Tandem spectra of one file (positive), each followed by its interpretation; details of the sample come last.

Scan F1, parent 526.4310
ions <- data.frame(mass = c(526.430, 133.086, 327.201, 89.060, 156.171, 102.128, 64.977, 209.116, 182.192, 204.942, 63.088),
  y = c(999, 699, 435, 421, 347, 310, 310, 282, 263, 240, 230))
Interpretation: Tentative composition C27H60NO8+. This spectrum alone may not be enough to confirm it. Estimated probability 0.79. tR 13.9 min. Collision energy 21.
Assigned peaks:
  526.430: precursor
  327.201: C14H31O8+

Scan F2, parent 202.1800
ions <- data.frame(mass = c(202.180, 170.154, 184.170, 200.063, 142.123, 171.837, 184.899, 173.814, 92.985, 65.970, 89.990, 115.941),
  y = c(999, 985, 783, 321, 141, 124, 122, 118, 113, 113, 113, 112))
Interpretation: Ion C11H24NO2+, likely [M+H]+ of C11H23NO2; structure open. A better scan would help confirm this. Estimated probability 0.91. tR 14.0 min. Collision energy 21.
Candidates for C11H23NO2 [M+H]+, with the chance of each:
  11-aminoundecanoicacid, NCCCCCCCCCCC(=O)O, p=20%
  something else, p=80%
Assigned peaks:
  202.180: precursor
  184.170: C11H22NO+
  170.154: C10H20NO+
  142.123: C8H16NO+

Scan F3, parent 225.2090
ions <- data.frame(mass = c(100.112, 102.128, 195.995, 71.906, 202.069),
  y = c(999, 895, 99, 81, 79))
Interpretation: Unassigned. The spectrum may be mixed. tR 14.0 min. Collision energy 21.

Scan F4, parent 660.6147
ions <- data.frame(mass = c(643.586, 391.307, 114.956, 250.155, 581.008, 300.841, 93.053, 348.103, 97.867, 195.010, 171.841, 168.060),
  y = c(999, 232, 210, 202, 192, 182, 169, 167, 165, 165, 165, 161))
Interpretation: Tentative formulas, best first: C39H82NO6+ (25% of fragment height). tR 14.2 min. Collision energy 21.

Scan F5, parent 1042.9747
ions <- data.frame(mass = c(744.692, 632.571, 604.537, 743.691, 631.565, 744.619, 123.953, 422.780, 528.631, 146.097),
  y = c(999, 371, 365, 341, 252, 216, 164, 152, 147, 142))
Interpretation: Tentative composition C67H128NO6+. tR 14.3 min. Collision energy 21.

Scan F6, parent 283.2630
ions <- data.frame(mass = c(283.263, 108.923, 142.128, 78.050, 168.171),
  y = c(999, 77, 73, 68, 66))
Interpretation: Tentative composition C18H35O2+. tR 14.4 min. Collision energy 21.

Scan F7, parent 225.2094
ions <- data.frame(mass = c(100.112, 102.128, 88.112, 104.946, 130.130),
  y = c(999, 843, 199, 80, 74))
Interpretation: No annotation. The spectrum may be mixed. tR 14.4 min. Collision energy 21.

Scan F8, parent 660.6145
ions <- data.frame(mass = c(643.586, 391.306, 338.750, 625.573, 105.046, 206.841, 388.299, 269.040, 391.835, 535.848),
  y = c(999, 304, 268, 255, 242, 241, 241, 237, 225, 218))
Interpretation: Reads as inorganic or metal-containing ion. Estimated probability 0.65. tR 14.7 min. Collision energy 21.

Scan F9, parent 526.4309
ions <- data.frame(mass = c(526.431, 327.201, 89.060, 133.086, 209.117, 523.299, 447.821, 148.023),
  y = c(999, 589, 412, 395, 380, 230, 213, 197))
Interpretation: Tentative composition C27H60NO8+. This spectrum alone may not be enough to confirm it. Estimated probability 0.79. tR 14.8 min. Collision energy 21.
Candidates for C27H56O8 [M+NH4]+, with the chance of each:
  CCCCCCCCCCCCCOCCOCCOCCOCCOCCOCCOCCO, p=19%
  CCCCCCCCCCCC(C)OCCOCCOCCOCCOCCOCCOCCO (in silico), p=5%
  something else, p=76%
Assigned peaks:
  526.431: precursor
  327.201: C14H31O8+
  209.117: C12H17O3+

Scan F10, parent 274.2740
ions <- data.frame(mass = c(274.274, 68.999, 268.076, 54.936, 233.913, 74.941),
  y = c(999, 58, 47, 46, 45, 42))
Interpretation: Tentative composition C16H36NO2+. tR 14.8 min. Collision energy 21.

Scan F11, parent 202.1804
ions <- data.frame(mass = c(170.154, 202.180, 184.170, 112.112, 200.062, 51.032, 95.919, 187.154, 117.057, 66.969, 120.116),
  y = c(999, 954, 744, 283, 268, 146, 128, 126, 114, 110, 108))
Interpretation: Tentative composition C11H24NO2+. This spectrum alone may not be enough to confirm it. Estimated probability 0.79. tR 14.9 min. Collision energy 21.
Candidates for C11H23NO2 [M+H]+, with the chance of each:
  11-aminoundecanoicacid, NCCCCCCCCCCC(=O)O, p=16%
  something else, p=84%
Assigned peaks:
  202.180: precursor
  184.170: C11H22NO+
  170.154: C10H20NO+
  112.112: C7H14N+

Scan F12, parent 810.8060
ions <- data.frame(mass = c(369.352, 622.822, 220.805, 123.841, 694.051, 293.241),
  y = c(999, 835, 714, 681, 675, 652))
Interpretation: Tentatively CCCCCCCCCCCCCCCCCCCCCCCCCCCC(=O)OC1CCC2(C)C(=CCC3C2CCC2(C)C(C(C)CCCC(C)C)CCC32)C1 or a related isomer (C55H100O2, [M+NH4]+). Much of the strong signal is not assigned to this ion. tR 14.9 min. Collision energy 21.

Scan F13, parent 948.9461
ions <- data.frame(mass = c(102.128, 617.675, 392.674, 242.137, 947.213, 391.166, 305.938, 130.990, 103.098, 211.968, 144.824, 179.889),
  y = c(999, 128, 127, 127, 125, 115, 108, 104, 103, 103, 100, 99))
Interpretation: Unassigned. tR 15.3 min. Collision energy 21.

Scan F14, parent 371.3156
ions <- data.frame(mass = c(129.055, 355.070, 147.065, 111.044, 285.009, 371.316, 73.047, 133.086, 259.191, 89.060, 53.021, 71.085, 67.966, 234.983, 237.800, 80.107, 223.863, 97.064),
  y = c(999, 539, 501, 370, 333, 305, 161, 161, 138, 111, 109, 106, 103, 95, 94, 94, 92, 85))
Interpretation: Likely Di(2-ethylhexyl) adipate, CCCCC(CC)COC(=O)CCCCC(=O)OCC(CC)CCCC (C22H42O4, [M+H]+). Class: Fatty Acyls. Estimated probability 0.87. tR 15.3 min. Collision energy 21.
Candidates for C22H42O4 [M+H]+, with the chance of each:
  Di(2-ethylhexyl) adipate, CCCCC(CC)COC(=O)CCCCC(=O)OCC(CC)CCCC, p=87%
  Dioctyl adipate, CCCCCCCCOC(=O)CCCCC(=O)OCCCCCCCC, p=3%
  something else, p=10%
Assigned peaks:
  371.316: precursor
  147.065: C6H11O4+
  129.055: C6H9O3+
  111.044: C6H7O2+
  97.064: C6H9O+
  71.085: C5H11+

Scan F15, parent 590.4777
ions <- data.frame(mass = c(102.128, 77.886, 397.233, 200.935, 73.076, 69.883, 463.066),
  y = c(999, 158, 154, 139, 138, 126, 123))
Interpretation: Unassigned. The spectrum may be mixed. tR 15.5 min. Collision energy 21.

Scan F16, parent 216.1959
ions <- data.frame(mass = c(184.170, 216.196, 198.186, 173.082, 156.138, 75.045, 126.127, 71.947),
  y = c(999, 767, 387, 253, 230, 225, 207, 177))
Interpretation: Ion C12H26NO2+, likely [M+H]+ of C12H25NO2; structure open. Estimated probability 0.87. tR 15.5 min. Collision energy 21.
Assigned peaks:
  216.196: precursor
  198.186: C12H24NO+
  184.170: C11H22NO+
  156.138: C9H18NO+
  126.127: C8H16N+
  75.045: C3H7O2+

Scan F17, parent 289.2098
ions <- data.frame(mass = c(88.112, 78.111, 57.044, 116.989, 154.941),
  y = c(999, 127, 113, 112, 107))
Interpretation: Unknown. tR 15.6 min. Collision energy 21.

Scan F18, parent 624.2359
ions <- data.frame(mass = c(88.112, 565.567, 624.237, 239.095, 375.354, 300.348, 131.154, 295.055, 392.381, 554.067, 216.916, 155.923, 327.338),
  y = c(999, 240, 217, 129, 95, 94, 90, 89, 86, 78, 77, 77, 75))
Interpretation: No annotation. The spectrum may be mixed. tR 15.7 min. Collision energy 21.

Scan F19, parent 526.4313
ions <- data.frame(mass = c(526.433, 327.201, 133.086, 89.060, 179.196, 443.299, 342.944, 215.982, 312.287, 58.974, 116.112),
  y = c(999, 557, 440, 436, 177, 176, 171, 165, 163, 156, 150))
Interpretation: Ion C27H60NO8+, likely [M+NH4]+ of C27H56O8; structure open. Class: Organooxygen compounds. A better scan would help confirm this. Estimated probability 0.91. tR 15.9 min. Collision energy 21.
Candidates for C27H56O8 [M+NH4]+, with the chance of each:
  CCCCCCCCCCCCCOCCOCCOCCOCCOCCOCCOCCO, p=27%
  CC(C)CCCCCCCCCCOCCOCCOCCOCCOCCOCCOCCO, p=6%
  CCCCCCCCCCCC(C)OCCOCCOCCOCCOCCOCCOCCO (in silico), p=4%
  something else, p=63%
Assigned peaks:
  526.433: precursor
  327.201: C14H31O8+

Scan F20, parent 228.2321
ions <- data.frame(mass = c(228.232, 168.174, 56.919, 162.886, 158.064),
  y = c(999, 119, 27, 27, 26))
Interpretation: Tentative composition C14H30NO+. Estimated probability 0.76. tR 16.1 min. Collision energy 21.
Assigned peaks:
  228.232: precursor
  168.174: C11H22N+

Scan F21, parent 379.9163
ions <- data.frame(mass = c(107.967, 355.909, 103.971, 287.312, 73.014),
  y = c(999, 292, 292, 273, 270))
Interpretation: Reads as inorganic or metal-containing ion. Estimated probability 0.65. tR 16.1 min. Collision energy 21.

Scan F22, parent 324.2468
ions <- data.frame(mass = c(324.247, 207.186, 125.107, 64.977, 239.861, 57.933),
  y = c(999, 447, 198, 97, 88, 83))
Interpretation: Tentative formulas, best first: C18H34N3S+ (55% of fragment height). tR 16.2 min. Collision energy 21.

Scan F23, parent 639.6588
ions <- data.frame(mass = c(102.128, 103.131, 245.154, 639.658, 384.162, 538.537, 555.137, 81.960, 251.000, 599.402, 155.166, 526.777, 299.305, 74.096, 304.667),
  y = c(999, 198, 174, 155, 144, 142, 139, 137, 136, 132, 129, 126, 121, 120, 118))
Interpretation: Not annotated. tR 16.3 min. Collision energy 21.

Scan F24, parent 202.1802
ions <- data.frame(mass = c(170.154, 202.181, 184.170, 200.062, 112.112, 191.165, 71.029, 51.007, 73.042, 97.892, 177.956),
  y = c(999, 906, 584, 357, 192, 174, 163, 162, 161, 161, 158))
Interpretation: Ion C11H24NO2+, likely [M+H]+ of C11H23NO2; structure open. A better scan would help confirm this. Estimated probability 0.77. tR 16.5 min. Collision energy 21.
Candidates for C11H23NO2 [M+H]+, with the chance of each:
  11-aminoundecanoicacid, NCCCCCCCCCCC(=O)O, p=10%
  something else, p=90%
Assigned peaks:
  202.181: precursor
  184.170: C11H22NO+
  170.154: C10H20NO+
  112.112: C7H14N+

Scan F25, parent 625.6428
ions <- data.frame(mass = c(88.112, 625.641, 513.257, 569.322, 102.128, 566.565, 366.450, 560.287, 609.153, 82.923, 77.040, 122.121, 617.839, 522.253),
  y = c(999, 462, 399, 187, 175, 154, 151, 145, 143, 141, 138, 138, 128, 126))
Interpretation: Unassigned. tR 16.5 min. Collision energy 21.

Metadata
Sample origin: Homo sapiens; human cytomegalovirus
Mass spectrometer: Thermo Orbitrap Exploris 240
Preparation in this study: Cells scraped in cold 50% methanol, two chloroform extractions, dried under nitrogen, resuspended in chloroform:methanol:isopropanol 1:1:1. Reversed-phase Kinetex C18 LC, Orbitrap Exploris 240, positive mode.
Strain: primary human foreskin fibroblasts (HFF)
Time: 72 hours post infection
Material: cultured primary fibroblast cells
Method: positive mode, reversed phase C18
Treatment: HCMV infection with vehicle (water)
Dataset: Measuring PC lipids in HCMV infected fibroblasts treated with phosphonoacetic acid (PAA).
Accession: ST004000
